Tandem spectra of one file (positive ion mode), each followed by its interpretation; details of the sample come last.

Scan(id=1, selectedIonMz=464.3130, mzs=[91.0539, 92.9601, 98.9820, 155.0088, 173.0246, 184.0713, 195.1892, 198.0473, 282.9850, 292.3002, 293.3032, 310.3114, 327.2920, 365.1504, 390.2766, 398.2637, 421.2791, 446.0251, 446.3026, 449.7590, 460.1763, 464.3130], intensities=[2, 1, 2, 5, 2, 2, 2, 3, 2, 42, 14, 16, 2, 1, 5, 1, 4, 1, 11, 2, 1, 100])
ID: Composition C23H47NO6P+; not identified further. A better scan would help confirm this. Retention time: 528 s.

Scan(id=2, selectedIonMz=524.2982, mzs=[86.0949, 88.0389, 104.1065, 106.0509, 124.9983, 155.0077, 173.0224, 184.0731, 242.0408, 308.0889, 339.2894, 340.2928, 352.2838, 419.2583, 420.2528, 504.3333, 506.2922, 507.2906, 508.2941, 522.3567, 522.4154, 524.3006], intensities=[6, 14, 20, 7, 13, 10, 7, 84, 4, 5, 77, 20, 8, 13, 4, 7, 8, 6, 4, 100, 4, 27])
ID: Composition C24H47NO9P+; not identified further. Retention time: 527 s.

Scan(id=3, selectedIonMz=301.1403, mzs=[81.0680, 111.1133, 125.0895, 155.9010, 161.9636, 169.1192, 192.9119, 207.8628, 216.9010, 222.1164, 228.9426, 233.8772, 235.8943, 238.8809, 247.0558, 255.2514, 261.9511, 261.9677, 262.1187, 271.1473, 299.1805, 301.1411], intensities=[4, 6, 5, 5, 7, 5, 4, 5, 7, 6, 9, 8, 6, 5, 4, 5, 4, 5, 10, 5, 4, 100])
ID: Tentative composition C16H22NaO4+. Retention time: 540 s.

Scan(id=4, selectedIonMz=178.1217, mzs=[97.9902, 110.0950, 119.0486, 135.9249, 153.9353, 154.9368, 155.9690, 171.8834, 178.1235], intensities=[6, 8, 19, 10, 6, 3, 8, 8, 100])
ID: Neutral losses: C3H9N to 119.0486. Low-mass fragments fit 110.0950 C7H12N+. Retention time: 542 s.

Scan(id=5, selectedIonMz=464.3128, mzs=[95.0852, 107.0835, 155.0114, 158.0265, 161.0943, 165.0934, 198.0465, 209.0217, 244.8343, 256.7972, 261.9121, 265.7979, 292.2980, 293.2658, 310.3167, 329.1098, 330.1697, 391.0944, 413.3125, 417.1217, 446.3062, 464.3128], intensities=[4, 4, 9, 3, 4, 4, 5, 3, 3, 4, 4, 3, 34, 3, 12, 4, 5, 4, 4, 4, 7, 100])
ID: Tentative composition C23H47NO6P+. Retention time: 531 s.

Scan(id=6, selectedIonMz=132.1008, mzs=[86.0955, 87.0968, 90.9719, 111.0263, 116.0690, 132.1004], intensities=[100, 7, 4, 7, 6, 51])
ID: Likely formula C6H13NO2 ([M+H]+, ion C6H14NO2+). Class: Carboxylic acids and derivatives. Confidence 0.79. Retention time: 535 s.
Peak formulas, by exact mass: 86.0955 = C5H12N+ | 116.0690 = C5H10NO2+ | 132.1004 = precursor
Ranked candidates for C6H13NO2 [M+H]+: 30% Leucine, CC(C)CC(N)C(=O)O | 70% something else

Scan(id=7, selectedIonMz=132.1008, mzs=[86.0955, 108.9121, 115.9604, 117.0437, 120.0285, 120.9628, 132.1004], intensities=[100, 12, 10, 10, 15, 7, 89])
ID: Likely formula C6H13NO2 ([M+H]+, ion C6H14NO2+). Class: Carboxylic acids and derivatives. Confidence 0.74. Retention time: 537 s.
Peak formulas, by exact mass: 86.0955 = C5H12N+ | 132.1004 = precursor
Ranked candidates for C6H13NO2 [M+H]+: 18% Isoleucine, CCC(C)C(N)C(=O)O | 82% something else

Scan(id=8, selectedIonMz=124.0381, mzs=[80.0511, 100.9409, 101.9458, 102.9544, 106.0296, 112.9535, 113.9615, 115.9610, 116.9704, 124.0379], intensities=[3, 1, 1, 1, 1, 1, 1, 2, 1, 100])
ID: Tentative composition C6H6NO2+. A better scan would help confirm this. Retention time: 534 s.

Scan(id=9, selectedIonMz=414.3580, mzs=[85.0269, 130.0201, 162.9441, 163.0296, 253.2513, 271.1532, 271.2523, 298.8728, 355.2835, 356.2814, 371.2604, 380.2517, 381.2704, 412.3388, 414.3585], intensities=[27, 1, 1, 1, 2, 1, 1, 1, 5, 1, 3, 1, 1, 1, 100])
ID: Neutral losses: C3H9N to 355.2835. Formula candidates: C24H48NO4+ (score 0.75, explains 49%). If C24H48NO4+: assigned ions: 355.2835 C21H39O4+, 253.2513 C17H33O+, 85.0269 C4H5O2+. Retention time: 551 s.

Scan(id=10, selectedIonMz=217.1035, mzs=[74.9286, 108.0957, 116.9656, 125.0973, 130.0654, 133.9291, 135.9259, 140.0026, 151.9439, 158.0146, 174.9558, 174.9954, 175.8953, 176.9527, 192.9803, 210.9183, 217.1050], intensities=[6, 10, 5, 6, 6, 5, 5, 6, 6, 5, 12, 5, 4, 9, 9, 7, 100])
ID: Likely inorganic or metal-containing ion. A better scan would help confirm this. Confidence 0.58. Retention time: 538 s.

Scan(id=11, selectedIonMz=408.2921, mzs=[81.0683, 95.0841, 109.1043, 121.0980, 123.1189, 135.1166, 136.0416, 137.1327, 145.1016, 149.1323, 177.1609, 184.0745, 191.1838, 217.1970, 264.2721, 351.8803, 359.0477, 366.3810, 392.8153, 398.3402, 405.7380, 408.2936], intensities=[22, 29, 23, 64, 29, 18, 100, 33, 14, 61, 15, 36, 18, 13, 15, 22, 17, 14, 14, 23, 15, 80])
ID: Low-mass fragments fit 149.1323 C11H17+, 135.1166 C10H15+, 95.0841 C7H11+. Retention time: 538 s.

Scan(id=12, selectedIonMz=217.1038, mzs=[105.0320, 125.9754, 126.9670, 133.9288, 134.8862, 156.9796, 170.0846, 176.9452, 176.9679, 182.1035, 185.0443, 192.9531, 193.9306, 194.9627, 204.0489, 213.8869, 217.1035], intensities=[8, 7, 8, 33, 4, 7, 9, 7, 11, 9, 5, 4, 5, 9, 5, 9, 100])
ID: Likely inorganic or metal-containing ion. A better scan would help confirm this. Confidence 0.66. Retention time: 541 s.

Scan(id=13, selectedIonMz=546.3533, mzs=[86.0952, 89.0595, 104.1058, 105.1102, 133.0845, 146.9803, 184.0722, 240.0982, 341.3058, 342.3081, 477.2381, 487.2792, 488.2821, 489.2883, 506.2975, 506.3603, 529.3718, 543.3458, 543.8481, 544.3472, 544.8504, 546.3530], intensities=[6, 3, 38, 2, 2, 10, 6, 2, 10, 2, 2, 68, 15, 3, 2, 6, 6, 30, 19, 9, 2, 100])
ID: Probably LPC 18:0, C26H54NO7P, as [M+Na]+. Confidence 0.86. Retention time: 554 s.
Peak formulas, by exact mass: 86.0952 = C5H12N+ | 104.1058 = C5H14NO+ | 146.9803 = C2H5NaO4P+ | 341.3058 = C24H39N+• | 487.2792 = C23H45NaO7P+ | 546.3530 = precursor

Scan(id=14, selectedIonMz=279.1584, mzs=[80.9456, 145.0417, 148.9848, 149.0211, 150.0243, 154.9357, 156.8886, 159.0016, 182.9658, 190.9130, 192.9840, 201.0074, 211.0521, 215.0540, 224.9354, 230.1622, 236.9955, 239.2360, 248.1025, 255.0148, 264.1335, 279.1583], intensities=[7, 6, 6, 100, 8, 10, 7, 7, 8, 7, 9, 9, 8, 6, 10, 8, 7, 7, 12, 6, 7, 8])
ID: Likely formula C16H22O4 ([M+H]+, ion C16H23O4+). Much of the strong signal is not assigned to this ion. Retention time: 542 s.

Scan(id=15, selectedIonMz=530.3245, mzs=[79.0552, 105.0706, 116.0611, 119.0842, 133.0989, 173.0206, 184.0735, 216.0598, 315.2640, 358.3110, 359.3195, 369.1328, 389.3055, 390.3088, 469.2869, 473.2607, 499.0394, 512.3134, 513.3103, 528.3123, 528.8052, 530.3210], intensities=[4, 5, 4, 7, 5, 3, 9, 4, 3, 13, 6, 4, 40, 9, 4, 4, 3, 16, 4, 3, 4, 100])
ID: Composition C27H49NO7P+; not identified further. A better scan would help confirm this. Retention time: 526 s.

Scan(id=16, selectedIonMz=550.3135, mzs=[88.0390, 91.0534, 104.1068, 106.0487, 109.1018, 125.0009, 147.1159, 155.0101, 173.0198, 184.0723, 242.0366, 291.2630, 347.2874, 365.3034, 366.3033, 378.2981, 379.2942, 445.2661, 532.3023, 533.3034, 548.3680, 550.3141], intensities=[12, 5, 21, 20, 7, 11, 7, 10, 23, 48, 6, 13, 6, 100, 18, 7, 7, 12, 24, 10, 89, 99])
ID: A weak lead: LPS 20:2, C26H48NO9P, [M+H]+. Confidence 0.58. Retention time: 535 s.
Peak formulas, by exact mass: 88.0390 = C3H6NO2+ | 91.0534 = C7H7+ | 104.1068 = C5H14NO+ | 106.0487 = C3H8NO3+ | 147.1159 = C11H15+ | 155.0101 = C3H8O5P+ | 173.0198 = C3H10O6P+ | 184.0723 = C5H15NO4P+ | 365.3034 = C23H41O3+ | 378.2981 = C23H40NO3+ | 379.2942 = C20H44O4P+ | 445.2661 = C23H42O6P+ | 532.3023 = C26H47NO8P+ | 550.3141 = precursor

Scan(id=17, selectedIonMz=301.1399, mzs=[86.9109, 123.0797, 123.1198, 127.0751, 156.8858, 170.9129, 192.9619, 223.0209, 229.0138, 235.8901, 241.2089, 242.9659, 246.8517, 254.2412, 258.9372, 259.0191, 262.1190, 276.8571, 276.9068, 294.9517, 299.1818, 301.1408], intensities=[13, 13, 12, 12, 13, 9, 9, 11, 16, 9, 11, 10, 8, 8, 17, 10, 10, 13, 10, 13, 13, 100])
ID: Tentative composition C16H22NaO4+. This ion alone may not settle the call. Much of the strong signal is not assigned to this ion. Retention time: 538 s.

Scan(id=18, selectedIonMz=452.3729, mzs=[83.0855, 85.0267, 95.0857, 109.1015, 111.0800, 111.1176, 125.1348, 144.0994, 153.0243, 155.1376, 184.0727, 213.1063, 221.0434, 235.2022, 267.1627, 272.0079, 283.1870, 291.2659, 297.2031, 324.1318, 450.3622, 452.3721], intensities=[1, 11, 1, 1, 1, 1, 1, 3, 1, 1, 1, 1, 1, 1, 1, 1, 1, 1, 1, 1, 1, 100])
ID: Composition C27H50NO4+; not identified further. A better scan would help confirm this. Retention time: 554 s.

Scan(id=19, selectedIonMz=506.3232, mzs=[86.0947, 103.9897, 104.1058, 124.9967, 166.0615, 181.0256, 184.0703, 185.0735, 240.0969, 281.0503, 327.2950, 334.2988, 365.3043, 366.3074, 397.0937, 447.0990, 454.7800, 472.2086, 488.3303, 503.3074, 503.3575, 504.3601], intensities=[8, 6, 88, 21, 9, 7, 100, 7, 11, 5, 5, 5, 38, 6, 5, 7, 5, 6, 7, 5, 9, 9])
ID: Composition C25H49NO7P+; not identified further. Class: Glycerophospholipids. A better scan would help confirm this. Confidence 0.97. Retention time: 531 s.
Peak formulas, by exact mass: 104.1058 = C5H14NO+ | 166.0615 = C5H13NO3P+ | 181.0256 = C5H10O5P+ | 240.0969 = C8H19NO5P+ | 365.3043 = C23H41O3+

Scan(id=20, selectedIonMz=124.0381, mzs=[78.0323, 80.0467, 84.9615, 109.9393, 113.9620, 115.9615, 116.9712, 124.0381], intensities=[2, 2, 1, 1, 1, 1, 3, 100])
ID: Likely formula C6H5NO2 ([M+H]+, ion C6H6NO2+). Retention time: 531 s.

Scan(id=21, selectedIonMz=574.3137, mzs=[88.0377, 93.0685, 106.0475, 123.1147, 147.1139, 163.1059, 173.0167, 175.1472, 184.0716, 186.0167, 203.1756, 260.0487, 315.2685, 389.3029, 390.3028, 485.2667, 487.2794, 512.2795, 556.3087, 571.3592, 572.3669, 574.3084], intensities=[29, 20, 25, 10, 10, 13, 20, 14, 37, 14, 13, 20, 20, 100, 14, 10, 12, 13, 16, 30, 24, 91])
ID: Probably LPS 22:4, C28H48NO9P, as [M+H]+. Confidence 0.75. Retention time: 533 s.
Peak formulas, by exact mass: 88.0377 = C3H6NO2+ | 93.0685 = C7H9+ | 175.1472 = C13H19+ | 184.0716 = C5H15NO4P+ | 389.3029 = C25H41O3+ | 485.2667 = C28H40NO4P+• | 487.2794 = C25H44O7P+ | 574.3084 = precursor

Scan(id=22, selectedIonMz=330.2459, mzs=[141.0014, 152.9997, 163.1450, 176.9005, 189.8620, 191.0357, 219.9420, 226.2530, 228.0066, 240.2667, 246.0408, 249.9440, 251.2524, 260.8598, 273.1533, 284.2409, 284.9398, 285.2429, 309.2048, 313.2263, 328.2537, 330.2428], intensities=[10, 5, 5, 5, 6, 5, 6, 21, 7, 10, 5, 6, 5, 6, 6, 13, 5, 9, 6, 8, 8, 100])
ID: Neutral losses: CH2O2 to 284.2409. Retention time: 539 s.

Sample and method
Sample origin: Mus musculus
Acquired on: maXis
Title: CalTech murine model autism study
